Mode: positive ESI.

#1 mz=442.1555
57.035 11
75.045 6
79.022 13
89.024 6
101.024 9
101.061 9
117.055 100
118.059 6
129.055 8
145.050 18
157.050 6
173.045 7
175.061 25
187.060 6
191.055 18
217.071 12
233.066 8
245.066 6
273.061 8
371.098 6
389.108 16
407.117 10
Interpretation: Tentative formulas, best first: C16H28NO13+ (score 0.77, explains 78%). If C16H28NO13+: fragment formulas: 389.108 C16H21O11+, 371.098 C16H19O10+, 245.066 C10H13O7+, 233.066 C9H13O7+, 217.071 C9H13O6+, 191.055 C7H11O6+, 187.060 C8H11O5+, 175.061 C7H11O5+, 173.045 C7H9O5+, 157.050 C7H9O4+, 145.050 C6H9O4+, 129.055 C6H9O3+, 117.055 C5H9O3+, 101.061 C5H9O2+, 101.024 C4H5O3+, 89.024 C3H5O3+, 75.045 C3H7O2+, 57.035 C3H5O+. Retention 2.2 min.

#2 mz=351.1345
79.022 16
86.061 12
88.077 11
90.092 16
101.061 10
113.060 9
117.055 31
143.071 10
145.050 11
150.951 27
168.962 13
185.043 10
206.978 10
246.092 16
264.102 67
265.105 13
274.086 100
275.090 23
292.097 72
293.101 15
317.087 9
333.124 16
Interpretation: Neutral losses: H2O to 333.124. Tentative formulas, best first: C20H19N2O4+ (score 0.65, explains 66%). Top candidate: [M+H]+ of C20H18N2O4. If C20H19N2O4+: peaks explained: 333.124 C20H17N2O3+, 292.097 C18H14NO3+, 274.086 C18H12NO2+, 264.102 C17H14NO2+, 246.092 C17H12NO+, 145.050 C6H9O4+, 117.055 C5H9O3+, 113.060 C6H9O2+, 101.061 C5H9O2+, 88.077 C4H10NO+, 86.061 C4H8NO+. Retention 2.2 min.

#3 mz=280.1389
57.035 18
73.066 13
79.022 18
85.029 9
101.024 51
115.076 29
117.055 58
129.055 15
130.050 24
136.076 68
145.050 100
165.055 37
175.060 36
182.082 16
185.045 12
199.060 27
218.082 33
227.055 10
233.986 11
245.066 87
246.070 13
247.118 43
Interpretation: Tentative composition C11H22NO7+. This scan alone may not settle the call. Retention 2.2 min.
Fragment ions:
  57.035 C3H5O+
  73.066 C4H9O+
  85.029 C4H5O2+
  101.024 C4H5O3+
  115.076 C6H11O2+
  117.055 C5H9O3+
  129.055 C6H9O3+
  145.050 C6H9O4+
  165.055 C9H9O3+
  175.060 C7H11O5+
  182.082 C9H12NO3+ (loss of C2H10O4)
  185.045 C8H9O5+ (loss of C3H13NO2)
  199.060 C9H11O5+ (loss of C2H11NO2)

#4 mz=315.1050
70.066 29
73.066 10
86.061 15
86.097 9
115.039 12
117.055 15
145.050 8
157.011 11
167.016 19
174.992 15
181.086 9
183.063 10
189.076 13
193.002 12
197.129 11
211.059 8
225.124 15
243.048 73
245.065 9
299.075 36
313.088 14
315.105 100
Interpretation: Neutral losses: C5H8O4 to 183.063. Low-mass fragments fit 117.055 C5H9O3+, 115.039 C5H7O3+, 86.097 C5H12N+, 86.061 C4H8NO+, 73.066 C4H9O+, 70.066 C4H8N+. Possible markers: 70.066 (proline immonium). Retention 2.2 min.

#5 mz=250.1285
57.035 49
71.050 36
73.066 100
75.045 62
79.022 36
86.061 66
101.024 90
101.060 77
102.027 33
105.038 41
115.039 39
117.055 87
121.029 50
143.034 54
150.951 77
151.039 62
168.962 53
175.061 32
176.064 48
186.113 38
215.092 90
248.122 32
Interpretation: Tentative composition C10H20NO6+. Retention 2.2 min.
Fragment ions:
  57.035 C3H5O+
  71.050 C4H7O+
  73.066 C4H9O+
  75.045 C3H7O2+
  101.024 C4H5O3+
  101.060 C5H9O2+
  115.039 C5H7O3+
  117.055 C5H9O3+
  121.029 C7H5O2+
  151.039 C8H7O3+ (loss of C2H13NO3)
  175.061 C7H11O5+ (loss of C3H9NO)
  186.113 C9H16NO3+ (loss of CH2O2 + H2O)
  215.092 C10H15O5+ (loss of H2O + NH3)

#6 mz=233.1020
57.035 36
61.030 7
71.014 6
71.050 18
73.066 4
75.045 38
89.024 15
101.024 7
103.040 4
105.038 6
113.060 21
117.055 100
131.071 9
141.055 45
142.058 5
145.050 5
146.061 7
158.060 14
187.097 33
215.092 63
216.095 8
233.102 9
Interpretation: Tentative composition C10H17O6+. Retention 2.2 min.
Fragment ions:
  57.035 C3H5O+
  61.030 C2H5O2+
  71.014 C3H3O2+
  71.050 C4H7O+
  73.066 C4H9O+
  75.045 C3H7O2+
  89.024 C3H5O3+
  101.024 C4H5O3+
  103.040 C4H7O3+
  113.060 C6H9O2+
  117.055 C5H9O3+
  131.071 C6H11O3+
  141.055 C7H9O3+ (loss of C3H8O3)
  145.050 C6H9O4+ (loss of C4H8O2)
  187.097 C9H15O4+ (loss of CH2O2)
  215.092 C10H15O5+ (loss of H2O)
  233.102 C10H17O6+ (precursor)

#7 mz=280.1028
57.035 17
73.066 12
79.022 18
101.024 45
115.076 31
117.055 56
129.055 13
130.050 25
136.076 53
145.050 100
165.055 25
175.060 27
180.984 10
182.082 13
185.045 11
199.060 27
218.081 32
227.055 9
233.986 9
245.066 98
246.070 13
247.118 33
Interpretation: Tentative composition C10H18NO8+. Retention 2.2 min.
Fragment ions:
  57.035 C3H5O+
  73.066 C4H9O+
  101.024 C4H5O3+
  115.076 C6H11O2+
  117.055 C5H9O3+
  129.055 C6H9O3+
  145.050 C6H9O4+
  165.055 C9H9O3+
  175.060 C7H11O5+
  182.082 C9H12NO3+ (loss of CH6O5)
  185.045 C8H9O5+ (loss of C2H9NO3)
  199.060 C9H11O5+ (loss of CH7NO3)
  227.055 C10H11O6+ (loss of 2 H2O + NH3)
  245.066 C10H13O7+ (loss of H2O + NH3)

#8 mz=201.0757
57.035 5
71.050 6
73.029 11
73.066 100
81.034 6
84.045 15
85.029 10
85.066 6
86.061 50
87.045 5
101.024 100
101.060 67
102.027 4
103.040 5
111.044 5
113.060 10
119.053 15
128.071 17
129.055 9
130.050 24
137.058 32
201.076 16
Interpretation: Tentative composition C9H13O5+. Possibly formed in the source. Retention 2.3 min.
Fragment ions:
  57.035 C3H5O+
  71.050 C4H7O+
  73.029 C3H5O2+
  73.066 C4H9O+
  81.034 C5H5O+
  85.029 C4H5O2+
  85.066 C5H9O+
  87.045 C4H7O2+
  101.024 C4H5O3+
  101.060 C5H9O2+
  103.040 C4H7O3+ (loss of C5H6O2)
  111.044 C6H7O2+ (loss of C3H6O3)
  113.060 C6H9O2+ (loss of C3H4O3)
  129.055 C6H9O3+ (loss of C3H4O2)
  201.076 C9H13O5+ (precursor)

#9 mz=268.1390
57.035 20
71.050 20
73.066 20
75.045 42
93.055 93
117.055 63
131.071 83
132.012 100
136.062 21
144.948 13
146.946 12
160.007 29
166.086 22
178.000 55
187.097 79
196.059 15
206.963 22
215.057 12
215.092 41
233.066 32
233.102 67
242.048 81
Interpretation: Ion formula C10H22NO7+; adduct and structure open. Retention 2.2 min.
Fragment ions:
  57.035 C3H5O+
  71.050 C4H7O+
  73.066 C4H9O+
  75.045 C3H7O2+
  93.055 C3H9O3+
  117.055 C5H9O3+
  131.071 C6H11O3+
  166.086 C9H12NO2+
  187.097 C9H15O4+ (loss of CH7NO3)
  215.092 C10H15O5+ (loss of 2 H2O + NH3)
  233.102 C10H17O6+ (loss of H2O + NH3)

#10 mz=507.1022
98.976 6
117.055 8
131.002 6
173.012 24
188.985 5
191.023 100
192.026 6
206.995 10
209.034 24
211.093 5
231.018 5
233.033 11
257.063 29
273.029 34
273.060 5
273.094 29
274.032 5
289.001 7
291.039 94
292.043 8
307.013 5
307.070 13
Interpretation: Probably not a sample metabolite as such: iron adduct ion, FeC16H27N4O11+. Retention 2.2 min.

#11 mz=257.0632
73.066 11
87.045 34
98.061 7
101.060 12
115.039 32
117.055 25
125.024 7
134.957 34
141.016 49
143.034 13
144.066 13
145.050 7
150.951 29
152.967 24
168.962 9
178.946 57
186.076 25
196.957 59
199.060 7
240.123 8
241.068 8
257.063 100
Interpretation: Low-mass fragments fit 117.055 C5H9O3+, 115.039 C5H7O3+, 101.060 C5H9O2+, 87.045 C4H7O2+, 73.066 C4H9O+. Retention 2.2 min.

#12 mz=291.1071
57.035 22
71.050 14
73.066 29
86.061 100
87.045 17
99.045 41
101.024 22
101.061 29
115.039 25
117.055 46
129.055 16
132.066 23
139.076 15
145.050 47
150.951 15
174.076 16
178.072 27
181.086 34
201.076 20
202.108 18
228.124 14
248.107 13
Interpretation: Tentative composition C12H19O8+. Retention 2.2 min.
Fragment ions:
  57.035 C3H5O+
  71.050 C4H7O+
  73.066 C4H9O+
  87.045 C4H7O2+
  99.045 C5H7O2+
  101.024 C4H5O3+
  101.061 C5H9O2+
  115.039 C5H7O3+
  117.055 C5H9O3+
  129.055 C6H9O3+
  139.076 C8H11O2+
  145.050 C6H9O4+
  181.086 C10H13O3+
  201.076 C9H13O5+ (loss of C3H6O3)

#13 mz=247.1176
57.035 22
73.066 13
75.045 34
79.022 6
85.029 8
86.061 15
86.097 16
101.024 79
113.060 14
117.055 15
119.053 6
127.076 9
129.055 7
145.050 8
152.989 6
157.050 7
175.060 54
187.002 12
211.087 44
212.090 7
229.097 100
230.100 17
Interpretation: Low-mass fragments fit 129.055 C6H9O3+, 117.055 C5H9O3+, 113.060 C6H9O2+, 101.024 C4H5O3+, 86.097 C5H12N+, 86.061 C4H8NO+, 85.029 C4H5O2+, 75.045 C3H7O2+, 73.066 C4H9O+, 57.035 C3H5O+. Possible markers: 86.097 (leucine or isoleucine immonium). Retention 2.3 min.

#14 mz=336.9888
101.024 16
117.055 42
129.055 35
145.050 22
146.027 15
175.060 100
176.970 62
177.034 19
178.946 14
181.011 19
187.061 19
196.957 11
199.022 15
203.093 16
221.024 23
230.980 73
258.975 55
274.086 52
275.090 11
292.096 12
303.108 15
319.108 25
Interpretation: Reads as inorganic or metal-containing ion. This scan alone may not settle the call. Retention 2.2 min.

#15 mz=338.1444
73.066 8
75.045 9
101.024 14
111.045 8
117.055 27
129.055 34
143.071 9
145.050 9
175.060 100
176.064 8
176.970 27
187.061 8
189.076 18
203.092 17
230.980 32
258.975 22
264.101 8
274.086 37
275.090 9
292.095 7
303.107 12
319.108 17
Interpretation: Tentative composition C13H24NO9+. Retention 2.2 min.
Fragment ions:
  73.066 C4H9O+
  75.045 C3H7O2+
  101.024 C4H5O3+
  111.045 C6H7O2+
  117.055 C5H9O3+
  129.055 C6H9O3+
  145.050 C6H9O4+
  175.060 C7H11O5+
  187.061 C8H11O5+
  189.076 C8H13O5+
  203.092 C9H15O5+
  303.107 C13H19O8+ (loss of H2O + NH3)

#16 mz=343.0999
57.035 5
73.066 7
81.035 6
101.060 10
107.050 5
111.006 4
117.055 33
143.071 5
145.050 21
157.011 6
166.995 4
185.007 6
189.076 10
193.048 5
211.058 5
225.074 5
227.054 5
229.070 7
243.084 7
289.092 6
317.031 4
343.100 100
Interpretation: Tentative composition C13H20NaO9+. Another ion of the same compound would help confirm this. Retention 2.2 min.
Fragment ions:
  57.035 C3H5O+
  73.066 C4H9O+
  81.035 C5H5O+
  101.060 C5H9O2+
  107.050 C7H7O+
  111.006 C3H4NaO3+
  117.055 C5H9O3+
  145.050 C6H9O4+
  157.011 C4H6NaO5+
  166.995 C5H4NaO5+
  185.007 C5H6NaO6+
  189.076 C8H13O5+
  193.048 C8H10NaO4+
  211.058 C8H12NaO5+
  225.074 C9H14NaO5+
  227.054 C8H12NaO6+
  229.070 C8H14NaO6+
  243.084 C9H16NaO6+
  343.100 C13H20NaO9+ (precursor)

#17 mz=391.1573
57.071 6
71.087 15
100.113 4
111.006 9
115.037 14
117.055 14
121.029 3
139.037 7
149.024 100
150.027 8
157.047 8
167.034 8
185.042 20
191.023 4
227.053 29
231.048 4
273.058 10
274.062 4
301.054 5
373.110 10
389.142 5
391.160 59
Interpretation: Low-mass fragments fit 117.055 C5H9O3+, 71.087 C5H11+. Tentative formulas, best first: C15H28NaO10+ (score 0.30, explains 75%). Retention 2.3 min.

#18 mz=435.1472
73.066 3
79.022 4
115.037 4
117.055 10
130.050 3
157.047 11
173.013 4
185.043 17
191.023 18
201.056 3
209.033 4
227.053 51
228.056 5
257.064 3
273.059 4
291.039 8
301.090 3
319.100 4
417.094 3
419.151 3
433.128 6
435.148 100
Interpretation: Tentative composition C16H28NaO12+. Retention 2.2 min.
Fragment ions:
  73.066 C4H9O+
  115.037 C3H8NaO3+
  117.055 C5H9O3+
  157.047 C5H10NaO4+
  185.043 C6H10NaO5+
  201.056 C12H9O3+
  227.053 C8H12NaO6+
  257.064 C9H14NaO7+
  273.059 C9H14NaO8+
  301.090 C11H18NaO8+
  319.100 C11H20NaO9+
  435.148 C16H28NaO12+ (precursor)

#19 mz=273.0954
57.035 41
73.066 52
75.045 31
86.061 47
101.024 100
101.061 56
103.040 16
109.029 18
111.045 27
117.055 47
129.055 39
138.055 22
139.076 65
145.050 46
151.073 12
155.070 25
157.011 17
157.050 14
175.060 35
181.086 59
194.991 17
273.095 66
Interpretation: Low-mass fragments fit 129.055 C6H9O3+, 117.055 C5H9O3+, 111.045 C6H7O2+, 109.029 C6H5O2+, 103.040 C4H7O3+, 101.061 C5H9O2+, 101.024 C4H5O3+, 86.061 C4H8NO+, 75.045 C3H7O2+, 73.066 C4H9O+. Retention 2.2 min.

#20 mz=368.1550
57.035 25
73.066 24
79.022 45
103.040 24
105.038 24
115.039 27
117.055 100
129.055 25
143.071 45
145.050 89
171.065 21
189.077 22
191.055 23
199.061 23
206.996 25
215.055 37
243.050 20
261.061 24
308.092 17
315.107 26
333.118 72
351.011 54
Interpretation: Tentative composition C14H26NO10+. Retention 2.2 min.
Fragment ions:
  57.035 C3H5O+
  73.066 C4H9O+
  103.040 C4H7O3+
  115.039 C5H7O3+
  117.055 C5H9O3+
  129.055 C6H9O3+
  145.050 C6H9O4+
  171.065 C8H11O4+
  189.077 C8H13O5+
  191.055 C7H11O6+
  199.061 C9H11O5+
  315.107 C14H19O8+ (loss of 2 H2O + NH3)
  333.118 C14H21O9+ (loss of H2O + NH3)

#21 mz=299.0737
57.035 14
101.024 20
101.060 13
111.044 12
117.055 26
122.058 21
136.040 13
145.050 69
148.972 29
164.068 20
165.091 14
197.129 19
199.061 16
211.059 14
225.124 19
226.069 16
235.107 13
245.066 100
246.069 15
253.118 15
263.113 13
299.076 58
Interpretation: Tentative composition C11H16NaO8+. Another ion of the same compound would help confirm this. Retention 2.2 min.
Fragment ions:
  57.035 C3H5O+
  101.024 C4H5O3+
  101.060 C5H9O2+
  111.044 C6H7O2+
  117.055 C5H9O3+
  145.050 C6H9O4+
  148.972 C3HO7+
  199.061 C9H11O5+
  211.059 C8H12NaO5+ (loss of C3H4O3)
  245.066 C10H13O7+ (loss of CH3NaO)
  299.076 C11H16NaO8+ (precursor)

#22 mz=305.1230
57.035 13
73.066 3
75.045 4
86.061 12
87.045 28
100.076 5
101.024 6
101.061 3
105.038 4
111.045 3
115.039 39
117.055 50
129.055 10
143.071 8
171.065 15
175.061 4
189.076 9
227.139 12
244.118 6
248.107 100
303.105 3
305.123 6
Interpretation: Low-mass fragments fit 117.055 C5H9O3+, 115.039 C5H7O3+, 101.024 C4H5O3+, 87.045 C4H7O2+, 86.061 C4H8NO+, 57.035 C3H5O+. Retention 2.2 min.

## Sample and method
Species: Fusarium fujikuroi
Acquired on: Q Exactive
Treatment: unconditioned medium control
Material: culture extract
Medium: high-nitrogen ICI medium (60 mM NH4NO3)
Dataset: Fusarium
MassIVE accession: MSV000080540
